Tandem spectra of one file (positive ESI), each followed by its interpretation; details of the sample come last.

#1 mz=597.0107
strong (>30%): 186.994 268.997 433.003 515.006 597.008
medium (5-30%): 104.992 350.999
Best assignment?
Reads as salt cluster ion (C14H21O14Na8+). It comes off at 0.4 min.

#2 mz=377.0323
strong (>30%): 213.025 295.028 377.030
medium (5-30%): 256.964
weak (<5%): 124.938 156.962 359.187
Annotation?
Tentative formulas, best first: C10H15N2NaO10P+ 0.42. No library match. It comes off at 0.4 min.

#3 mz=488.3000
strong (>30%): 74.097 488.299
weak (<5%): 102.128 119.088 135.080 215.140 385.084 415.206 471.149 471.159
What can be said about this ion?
Fragments with one fitting formula: 102.128 C6H16N+, 74.097 C4H12N+. Formula: undetermined. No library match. It comes off at 0.8 min.

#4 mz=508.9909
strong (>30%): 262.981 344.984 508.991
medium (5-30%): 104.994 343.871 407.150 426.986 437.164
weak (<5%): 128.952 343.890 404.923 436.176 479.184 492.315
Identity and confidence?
Likely inorganic or metal-containing ion. It comes off at 0.5 min.

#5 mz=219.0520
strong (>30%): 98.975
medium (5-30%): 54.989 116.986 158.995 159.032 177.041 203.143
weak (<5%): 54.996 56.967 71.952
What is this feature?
Likely metal adduct ion. It comes off at 0.9 min.

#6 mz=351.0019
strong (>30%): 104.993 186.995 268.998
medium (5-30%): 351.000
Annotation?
Reads as salt cluster ion (C8H12O8Na5+). It comes off at 0.4 min.

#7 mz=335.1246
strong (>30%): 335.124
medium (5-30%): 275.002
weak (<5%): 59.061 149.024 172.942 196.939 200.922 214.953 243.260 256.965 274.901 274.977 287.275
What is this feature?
The ion is C19H20NaO4+. This ion alone may not settle the call. It comes off at 0.9 min.

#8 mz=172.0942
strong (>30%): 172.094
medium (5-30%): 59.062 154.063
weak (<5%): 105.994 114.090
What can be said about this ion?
Tentative composition C6H15NNaO3+. This ion alone may not settle the call. It comes off at 0.4 min.

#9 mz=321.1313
strong (>30%): 321.131 [C15H22NaO6+ precursor]
medium (5-30%): 149.060 [C9H9O2+] 199.093 [C8H16NaO4+]
weak (<5%): 105.033 [C7H5O+ benzoyl] 132.099 134.109 151.109 [C8H16NaO+] 200.972 202.958 217.105 218.981 261.024 262.978
Annotation?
[M+Na]+ of C15H22O6, probably 2-[2-[2-(2-hydroxyethoxy)ethoxy]ethoxy]ethyl benzoate, O=C(OCCOCCOCCOCCO)c1ccccc1. Class: Benzene and substituted derivatives. It comes off at 0.7 min.
Chance of each structure for C15H22O6 [M+Na]+: 2-[2-[2-(2-hydroxyethoxy)ethoxy]ethoxy]ethyl benzoate, O=C(OCCOCCOCCOCCO)c1ccccc1 0.71; not listed 0.29

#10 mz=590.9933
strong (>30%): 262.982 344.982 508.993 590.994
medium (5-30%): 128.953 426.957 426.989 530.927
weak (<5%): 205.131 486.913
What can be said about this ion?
Likely inorganic or metal-containing ion. It comes off at 0.5 min.

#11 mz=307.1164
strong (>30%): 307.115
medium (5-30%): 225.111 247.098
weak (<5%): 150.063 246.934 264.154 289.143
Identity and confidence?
Tentative formulas, best first: C16H19O6+ 0.54. If right, neutral C16H18O6, [M+H]+. If C16H19O6+: peaks explained: 247.098 C14H15O4+, 225.111 C12H17O4+. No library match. It comes off at 0.4 min.

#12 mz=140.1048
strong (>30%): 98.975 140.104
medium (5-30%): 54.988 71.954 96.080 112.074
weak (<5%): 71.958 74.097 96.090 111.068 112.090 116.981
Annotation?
Mass differences fit C2H4 to 112.074. Fragments with one fitting formula: 74.097 C4H12N+. Formula: undetermined. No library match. It comes off at 0.4 min.

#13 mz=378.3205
strong (>30%): 378.321 [C20H44NO5+ precursor]
medium (5-30%): 100.113 [C6H14N+] 256.964 257.967 286.274 [C17H36NO2+]
weak (<5%): 83.085 [C6H11+] 98.975 132.102 [C6H14NO2+] 210.135 210.222 214.951 216.960 242.247 [C15H32NO+] 243.251 256.997 274.975 275.980 293.990 317.016 318.894 319.002 330.288 342.279 343.224 360.247 360.308 [C20H42NO4+] 360.341 361.319
What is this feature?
Tentative composition C20H44NO5+. It comes off at 0.8 min.
Chance of each structure for C20H43NO5 [M+H]+: CCCCCCCCCCCCN(CCO)CC(O)COCC(O)CO (in silico) 0.08; CCCCCCCCCCCCN(CCOCC(O)CO)CC(O)CO (in silico) 0.07; not listed 0.85

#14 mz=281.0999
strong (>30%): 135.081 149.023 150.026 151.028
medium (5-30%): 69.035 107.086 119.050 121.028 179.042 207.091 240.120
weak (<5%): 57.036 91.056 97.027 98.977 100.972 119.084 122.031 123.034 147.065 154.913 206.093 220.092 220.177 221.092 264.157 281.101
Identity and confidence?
Fragments with one fitting formula: 107.086 C8H11+, 69.035 C4H5O+. Formula: undetermined. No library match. It comes off at 0.6 min.

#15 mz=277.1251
strong (>30%): 157.049 [C7H9O4+] 203.091 [C9H15O5+]
medium (5-30%): 88.113 98.975 115.039 [C5H7O3+] 139.003 149.025 157.016 217.039 221.114 231.087 [C10H15O6+] 235.169 236.072 260.161
weak (<5%): 111.007 [C5H3O3+] 129.016 [C5H5O4+] 143.084 156.981 159.081 [C11H11O+] 185.044 216.946 217.072 217.119 217.160 234.187 235.005 260.183
Annotation?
[M+H]+ of C12H20O7; best candidate, uncertain: Triethyl citrate, CCOC(=O)CC(O)(CC(=O)OCC)C(=O)OCC. Class: Carboxylic acids and derivatives. It comes off at 0.5 min.
Chance of each structure for C12H20O7 [M+H]+: Triethyl citrate, CCOC(=O)CC(O)(CC(=O)OCC)C(=O)OCC 0.70; CCOC(=O)C1OC(C)(OCC)OC1C(=O)OCC 0.05; diethyl 3-hydroxy-3-(2-methoxyacetyl)pentanedioate, CCOC(=O)CC(O)(CC(=O)OCC)C(=O)COC 0.04; not listed 0.21

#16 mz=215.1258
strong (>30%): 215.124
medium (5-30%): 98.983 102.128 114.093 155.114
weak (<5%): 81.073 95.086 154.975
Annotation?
Formula: undetermined. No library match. It comes off at 0.5 min.

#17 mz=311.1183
strong (>30%): 311.118 [C8H16N8NaO4+ precursor]
medium (5-30%): 167.053 179.053 222.059 [C6H9N5NaO3+] 239.086 251.085 [C7H12N6NaO3+]
weak (<5%): 124.047 [C3H7N3NaO+] 138.027 [C3H5N3NaO2+] 150.025 155.054 166.060 196.086 209.063 210.058 [C5H9N5NaO3+] 227.085 232.947 238.089 [C7H13N5NaO3+] 252.070 [C7H11N5NaO4+] 268.111 [C7H15N7NaO3+] 282.090 [C7H13N7NaO4+]
What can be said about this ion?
Tentative composition C8H16N8NaO4+. It comes off at 0.4 min.
Chance of each structure for C8H16N8O4 [M+Na]+: O=C1NCNC(=O)NCNC(=O)NCNC(=O)NCN1 (in silico) 0.17; not listed 0.83

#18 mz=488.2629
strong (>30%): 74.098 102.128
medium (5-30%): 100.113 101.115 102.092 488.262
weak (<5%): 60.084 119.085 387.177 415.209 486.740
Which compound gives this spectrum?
Fragments with one fitting formula: 102.128 C6H16N+, 100.113 C6H14N+, 74.098 C4H12N+. Tentative formulas, best first: C27H38NO7+ 0.43. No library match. It comes off at 0.6 min.

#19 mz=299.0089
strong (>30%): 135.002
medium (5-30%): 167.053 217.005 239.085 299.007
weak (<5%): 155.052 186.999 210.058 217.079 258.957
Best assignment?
Tentative formulas, best first: C7H12N2O7PS+ 0.16. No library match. It comes off at 0.4 min.

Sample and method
Material: lipid standards
Run type: standard
Data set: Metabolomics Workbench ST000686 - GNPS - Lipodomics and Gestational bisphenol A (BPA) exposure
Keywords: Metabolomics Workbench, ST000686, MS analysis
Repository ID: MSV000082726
